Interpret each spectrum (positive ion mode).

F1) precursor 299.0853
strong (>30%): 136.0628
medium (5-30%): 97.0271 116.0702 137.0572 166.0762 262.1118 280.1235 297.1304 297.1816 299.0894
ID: Candidate ion formulas, none certain: C10H16N2NaO7+ (58% of fragment height). Low-mass fragments fit 116.0702 C5H10NO2+. tR 104 s.

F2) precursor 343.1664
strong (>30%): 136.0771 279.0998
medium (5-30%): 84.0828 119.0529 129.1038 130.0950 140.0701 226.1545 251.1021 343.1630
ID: Low-mass fragments fit 84.0828 C5H10N+. tR 122 s.

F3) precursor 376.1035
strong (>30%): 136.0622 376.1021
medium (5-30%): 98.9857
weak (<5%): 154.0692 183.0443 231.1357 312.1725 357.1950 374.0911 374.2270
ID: C12H19N5O7P+; most likely C12H18N5O7P as [M+H]+. No structure assigned. Confidence 0.80. tR 103 s.
Chance of each structure for C12H18N5O7P [M+H]+: COC1C(O)C(CO)OC1(OP(C)(=O)O)n1cnc2c(N)ncnc21, p=0.12; COP(=O)(COC1(n2cnc3c(N)ncnc32)OCC(O)C1O)OC, p=0.08; CCOP(=O)(O)OC1C(CO)OC(n2cnc3c(N)ncnc32)C1O (in silico), p=0.05; COP(=O)(O)COC1C(O)C(CO)OC1n1cnc2c(N)ncnc21, p=0.05; CCOP(=O)(O)OCC1OC(n2cnc3c(N)ncnc32)C(O)C1O, p=0.04; none of these, p=0.66

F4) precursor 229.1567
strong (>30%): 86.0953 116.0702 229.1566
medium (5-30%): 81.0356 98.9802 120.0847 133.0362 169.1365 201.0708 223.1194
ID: Tentative composition C11H21N2O3+. Likely class: Carboxylic acids and derivatives. Confidence 0.55. tR 112 s.
Chance of each structure for C11H20N2O3 [M+H]+: H-Ile-Pro-OH, CCC(C)C(N)C(=O)N1CCCC1C(=O)O, p=0.14; Leucylproline, CC(C)CC(N)C(=O)N1CCCC1C(=O)O, p=0.04; none of these, p=0.82
Peaks: m/z 229.1566 C11H21N2O3+ precursor; m/z 116.0702 C5H10NO2+; m/z 86.0953 C5H12N+; m/z 81.0356 C5H5O+

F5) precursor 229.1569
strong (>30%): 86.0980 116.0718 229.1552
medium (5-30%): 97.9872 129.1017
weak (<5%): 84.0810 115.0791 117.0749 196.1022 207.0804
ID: C11H21N2O3+; most likely C11H20N2O3 as [M+H]+. No structure assigned. Likely class: Carboxylic acids and derivatives. Confidence 0.83. tR 113 s.
Chance of each structure for C11H20N2O3 [M+H]+: H-Ile-Pro-OH, CCC(C)C(N)C(=O)N1CCCC1C(=O)O, p=0.10; Leucylproline, CC(C)CC(N)C(=O)N1CCCC1C(=O)O, p=0.08; none of these, p=0.82
Peaks: m/z 229.1552 C11H21N2O3+ precursor; m/z 129.1017 C6H13N2O+; m/z 116.0718 C5H10NO2+; m/z 97.9872 C3NO3+; m/z 86.0980 C5H12N+; m/z 84.0810 C5H10N+

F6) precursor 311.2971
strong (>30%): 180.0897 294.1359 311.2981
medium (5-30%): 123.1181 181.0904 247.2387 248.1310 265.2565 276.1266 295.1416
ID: Tentative composition C20H39O2+. Some main peaks are unassigned, so the spectrum may be mixed. tR 110 s.

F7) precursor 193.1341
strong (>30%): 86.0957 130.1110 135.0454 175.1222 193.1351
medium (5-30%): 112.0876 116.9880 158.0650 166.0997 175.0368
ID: Tentative composition C11H17N2O+. This scan alone may not settle the call. Confidence 0.70. tR 104 s.
Peaks: m/z 193.1351 C11H17N2O+ precursor; m/z 175.1222 C11H15N2+; m/z 86.0957 C5H12N+

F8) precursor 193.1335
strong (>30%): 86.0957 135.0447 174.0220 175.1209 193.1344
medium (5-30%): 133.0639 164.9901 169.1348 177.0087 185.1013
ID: Tentative composition C11H17N2O+. This scan alone may not settle the call. Some main peaks are unassigned, so the spectrum may be mixed. tR 105 s.

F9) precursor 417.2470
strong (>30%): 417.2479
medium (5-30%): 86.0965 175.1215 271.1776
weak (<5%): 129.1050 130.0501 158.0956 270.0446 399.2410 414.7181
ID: Tentative composition C17H33N6O6+. Confidence 0.56. tR 113 s.
Chance of each structure for C17H32N6O6 [M+H]+: glutamylisoleucylarginine, CCC(C)C(NC(=O)C(N)CCC(=O)O)C(=O)NC(CCCN=C(N)N)C(=O)O, p=0.21; CC(C)CC(NC(=O)CCC(N)C(=O)O)C(=O)NC(CCCN=C(N)N)C(=O)O, p=0.13; glutamylleucylarginine, CC(C)CC(NC(=O)C(N)CCC(=O)O)C(=O)NC(CCCN=C(N)N)C(=O)O, p=0.03; none of these, p=0.63
Peaks: m/z 417.2479 C17H33N6O6+ precursor; m/z 399.2410 C17H31N6O5+; m/z 271.1776 C12H23N4O3+; m/z 158.0956 C11H12N+; m/z 130.0501 C5H8NO3+; m/z 86.0965 C5H12N+

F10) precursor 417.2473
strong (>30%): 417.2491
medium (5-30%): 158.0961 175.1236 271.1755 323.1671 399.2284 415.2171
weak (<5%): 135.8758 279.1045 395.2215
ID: Tentative composition C17H33N6O6+. This scan alone may not settle the call. Confidence 0.69. tR 106 s.
Peaks: m/z 417.2491 C17H33N6O6+ precursor; m/z 323.1671 C10H23N6O6+; m/z 279.1045 C7H15N6O6+; m/z 175.1236 C11H15N2+; m/z 158.0961 C11H12N+

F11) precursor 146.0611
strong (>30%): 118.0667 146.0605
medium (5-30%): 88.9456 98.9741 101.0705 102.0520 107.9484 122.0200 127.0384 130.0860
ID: Tentative composition C9H8NO+. This scan alone may not settle the call. tR 108 s.

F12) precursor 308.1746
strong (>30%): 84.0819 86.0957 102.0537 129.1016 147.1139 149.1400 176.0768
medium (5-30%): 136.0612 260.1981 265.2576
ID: Low-mass fragments fit 149.1400 C5H17N4O+, 102.0537 C4H8NO2+, 86.0957 C5H12N+, 84.0819 C5H10N+. tR 118 s.

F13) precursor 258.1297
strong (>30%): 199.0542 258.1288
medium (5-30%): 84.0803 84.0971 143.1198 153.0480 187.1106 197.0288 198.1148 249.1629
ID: Mass differences fit C3H9N to 199.0542. Low-mass fragments fit 84.0803 C5H10N+. tR 109 s.

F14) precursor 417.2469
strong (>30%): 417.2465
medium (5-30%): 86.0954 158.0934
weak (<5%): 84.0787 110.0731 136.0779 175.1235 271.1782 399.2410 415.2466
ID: C17H33N6O6+; most likely C17H32N6O6 as [M+H]+. No structure assigned. Likely class: Polypeptides. This scan alone may not settle the call. Confidence 0.73. tR 114 s.
Peaks: m/z 417.2465 C17H33N6O6+ precursor; m/z 399.2410 C17H31N6O5+; m/z 271.1782 C12H23N4O3+; m/z 175.1235 C11H15N2+; m/z 158.0934 C6H12N3O2+; m/z 136.0779 C8H10NO+; m/z 86.0954 C5H12N+

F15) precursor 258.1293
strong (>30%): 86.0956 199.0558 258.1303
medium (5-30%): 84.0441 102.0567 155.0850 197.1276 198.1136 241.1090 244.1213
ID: Mass differences fit C3H9N to 199.0558. Low-mass fragments fit 102.0567 C4H8NO2+, 86.0956 C5H12N+. tR 111 s.

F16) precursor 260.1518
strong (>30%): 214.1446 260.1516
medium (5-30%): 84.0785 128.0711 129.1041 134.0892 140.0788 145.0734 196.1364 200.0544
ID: Tentative composition C12H22NO5+. This scan alone may not settle the call. tR 102 s.

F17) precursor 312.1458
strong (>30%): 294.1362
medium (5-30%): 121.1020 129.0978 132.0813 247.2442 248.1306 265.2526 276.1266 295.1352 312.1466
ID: Tentative composition C15H22NO6+. Confidence 0.53. tR 114 s.
Peaks: m/z 312.1466 C15H22NO6+ precursor; m/z 294.1362 C15H20NO5+; m/z 276.1266 C15H18NO4+; m/z 248.1306 C14H18NO3+; m/z 132.0813 C9H10N+; m/z 121.1020 C9H13+

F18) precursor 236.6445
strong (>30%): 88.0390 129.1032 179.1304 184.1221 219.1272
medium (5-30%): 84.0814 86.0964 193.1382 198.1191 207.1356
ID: No confident match or formula. tR 120 s.

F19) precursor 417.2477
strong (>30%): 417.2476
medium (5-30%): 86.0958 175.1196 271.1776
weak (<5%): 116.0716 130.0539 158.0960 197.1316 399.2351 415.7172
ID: Tentative composition C17H33N6O6+. Confidence 0.56. tR 112 s.
Chance of each structure for C17H32N6O6 [M+H]+: glutamylisoleucylarginine, CCC(C)C(NC(=O)C(N)CCC(=O)O)C(=O)NC(CCCN=C(N)N)C(=O)O, p=0.19; CC(C)CC(NC(=O)CCC(N)C(=O)O)C(=O)NC(CCCN=C(N)N)C(=O)O, p=0.11; glutamylleucylarginine, CC(C)CC(NC(=O)C(N)CCC(=O)O)C(=O)NC(CCCN=C(N)N)C(=O)O, p=0.04; leucylglutamylarginine, CC(C)CC(N)C(=O)NC(CCC(=O)O)C(=O)NC(CCCN=C(N)N)C(=O)O, p=0.03; none of these, p=0.63
Peaks: m/z 417.2476 C17H33N6O6+ precursor; m/z 399.2351 C17H31N6O5+; m/z 271.1776 C12H23N4O3+; m/z 175.1196 C6H15N4O2+; m/z 158.0960 C11H12N+; m/z 116.0716 C5H10NO2+; m/z 86.0958 C5H12N+

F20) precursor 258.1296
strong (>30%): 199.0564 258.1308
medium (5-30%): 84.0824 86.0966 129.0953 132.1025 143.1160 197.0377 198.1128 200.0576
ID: Mass differences fit C3H9N to 199.0564. Low-mass fragments fit 86.0966 C5H12N+, 84.0824 C5H10N+. tR 110 s.

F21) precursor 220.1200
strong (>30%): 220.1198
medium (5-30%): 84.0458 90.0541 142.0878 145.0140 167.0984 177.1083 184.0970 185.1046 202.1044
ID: The ion is C9H18NO5+. This scan alone may not settle the call. tR 101 s.

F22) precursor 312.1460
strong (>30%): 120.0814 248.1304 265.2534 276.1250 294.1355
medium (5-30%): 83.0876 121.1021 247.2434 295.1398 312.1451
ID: Tentative composition C15H22NO6+. Confidence 0.55. tR 112 s.
Peaks: m/z 312.1451 C15H22NO6+ precursor; m/z 294.1355 C15H20NO5+; m/z 276.1250 C15H18NO4+; m/z 248.1304 C14H18NO3+; m/z 121.1021 C9H13+; m/z 120.0814 C8H10N+; m/z 83.0876 C6H11+

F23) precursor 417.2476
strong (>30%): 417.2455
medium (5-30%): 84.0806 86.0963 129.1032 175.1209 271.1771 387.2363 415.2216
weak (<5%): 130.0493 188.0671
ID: Tentative composition C17H33N6O6+. This scan alone may not settle the call. Confidence 0.74. tR 108 s.
Peaks: m/z 417.2455 C17H33N6O6+ precursor; m/z 387.2363 C16H31N6O5+; m/z 188.0671 C6H10N3O4+; m/z 175.1209 C6H15N4O2+; m/z 129.1032 C6H13N2O+; m/z 86.0963 C5H12N+; m/z 84.0806 C5H10N+

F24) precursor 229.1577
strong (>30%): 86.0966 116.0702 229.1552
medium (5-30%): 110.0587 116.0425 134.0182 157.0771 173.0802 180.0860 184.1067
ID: Tentative composition C11H21N2O3+. Likely class: Carboxylic acids and derivatives. Confidence 0.55. tR 111 s.
Chance of each structure for C11H20N2O3 [M+H]+: H-Ile-Pro-OH, CCC(C)C(N)C(=O)N1CCCC1C(=O)O, p=0.20; Leucylproline, CC(C)CC(N)C(=O)N1CCCC1C(=O)O, p=0.08; none of these, p=0.72
Peaks: m/z 229.1552 C11H21N2O3+ precursor; m/z 116.0702 C5H10NO2+; m/z 110.0587 C6H8NO+; m/z 86.0966 C5H12N+

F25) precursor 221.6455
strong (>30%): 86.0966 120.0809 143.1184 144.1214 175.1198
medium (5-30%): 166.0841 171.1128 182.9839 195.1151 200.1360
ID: Unknown. tR 110 s.

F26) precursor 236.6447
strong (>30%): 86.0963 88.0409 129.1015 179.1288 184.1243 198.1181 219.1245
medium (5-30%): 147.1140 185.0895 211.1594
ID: No confident match or formula. tR 119 s.

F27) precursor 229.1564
strong (>30%): 86.0950 116.0707 229.1595
medium (5-30%): 84.0800 115.0368 129.1059 142.0136 156.0995 196.0925 211.0015
ID: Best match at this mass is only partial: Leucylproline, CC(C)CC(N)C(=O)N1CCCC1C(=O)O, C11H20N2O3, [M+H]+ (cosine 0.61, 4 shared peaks). Candidate ion formulas, none certain: C11H21N2O3+ (52% of fragment height). Low-mass fragments fit 116.0707 C5H10NO2+, 84.0800 C5H10N+. tR 115 s.

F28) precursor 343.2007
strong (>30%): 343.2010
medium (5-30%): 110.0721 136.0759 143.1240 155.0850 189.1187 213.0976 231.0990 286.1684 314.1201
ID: Tentative composition C15H27N4O5+. This scan alone may not settle the call. tR 115 s.

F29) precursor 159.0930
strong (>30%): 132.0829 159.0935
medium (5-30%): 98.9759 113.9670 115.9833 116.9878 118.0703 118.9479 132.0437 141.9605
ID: The ion is C10H11N2+. This scan alone may not settle the call. tR 113 s.

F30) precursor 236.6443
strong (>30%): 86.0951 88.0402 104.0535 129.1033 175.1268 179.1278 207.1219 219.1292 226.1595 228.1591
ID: Unassigned. tR 118 s.

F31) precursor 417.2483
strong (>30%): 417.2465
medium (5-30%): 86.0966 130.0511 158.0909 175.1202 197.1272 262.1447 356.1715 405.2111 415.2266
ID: Tentative composition C17H33N6O6+. This scan alone may not settle the call. Confidence 0.73. tR 107 s.
Peaks: m/z 417.2465 C17H33N6O6+ precursor; m/z 175.1202 C6H15N4O2+; m/z 130.0511 C5H8NO3+; m/z 86.0966 C5H12N+

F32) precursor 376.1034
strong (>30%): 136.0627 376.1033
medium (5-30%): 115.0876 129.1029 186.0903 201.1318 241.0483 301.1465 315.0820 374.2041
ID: C12H19N5O7P+; most likely C12H18N5O7P as [M+H]+. No structure assigned. This scan alone may not settle the call. Confidence 0.75. tR 105 s.
Chance of each structure for C12H18N5O7P [M+H]+: COC1C(O)C(CO)OC1(OP(C)(=O)O)n1cnc2c(N)ncnc21, p=0.08; COP(=O)(COC1(n2cnc3c(N)ncnc32)OCC(O)C1O)OC, p=0.06; CCOP(=O)(O)OC1C(CO)OC(n2cnc3c(N)ncnc32)C1O (in silico), p=0.04; COP(=O)(O)COC1C(O)C(CO)OC1n1cnc2c(N)ncnc21, p=0.03; CCOP(=O)(O)OCC1OC(n2cnc3c(N)ncnc32)C(O)C1O, p=0.03; none of these, p=0.76
Peaks: m/z 376.1033 C12H19N5O7P+ precursor; m/z 129.1029 C6H13N2O+; m/z 115.0876 C5H11N2O+

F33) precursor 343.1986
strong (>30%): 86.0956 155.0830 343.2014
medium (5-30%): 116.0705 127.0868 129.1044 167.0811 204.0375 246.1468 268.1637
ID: Tentative composition C15H27N4O5+. This scan alone may not settle the call. Confidence 0.78. tR 115 s.
Chance of each structure for C15H26N4O5 [M+H]+: Asn-Pro-Ile, CCC(C)C(NC(=O)C1CCCN1C(=O)C(N)CC(N)=O)C(=O)O, p=0.14; Asn-Pro-Leu, CC(C)CC(NC(=O)C1CCCN1C(=O)C(N)CC(N)=O)C(=O)O, p=0.04; none of these, p=0.82
Peaks: m/z 343.2014 C15H27N4O5+ precursor; m/z 246.1468 C10H20N3O4+; m/z 167.0811 C8H11N2O2+; m/z 155.0830 C7H11N2O2+; m/z 129.1044 C6H13N2O+; m/z 127.0868 C6H11N2O+; m/z 116.0705 C5H10NO2+; m/z 86.0956 C5H12N+

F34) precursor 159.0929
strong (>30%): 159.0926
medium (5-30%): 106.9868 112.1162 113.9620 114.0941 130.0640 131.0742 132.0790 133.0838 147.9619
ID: Tentative composition C10H11N2+. This scan alone may not settle the call. tR 113 s.

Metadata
Organism or sample type: Mus musculus
Instrument: maXis
Preparation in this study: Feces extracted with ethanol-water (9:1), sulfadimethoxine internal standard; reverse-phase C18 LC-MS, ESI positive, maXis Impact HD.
Run details: method: reverse phase C18, ESI positive, maXis Impact HD; genotype: Cd8a knockout; antibiotics: none; time: 11 months; material: feces; health: CD8KO; strain: C57Bl/6; extract: ethanol-water (9:1); treatment: normal chow diet
Study: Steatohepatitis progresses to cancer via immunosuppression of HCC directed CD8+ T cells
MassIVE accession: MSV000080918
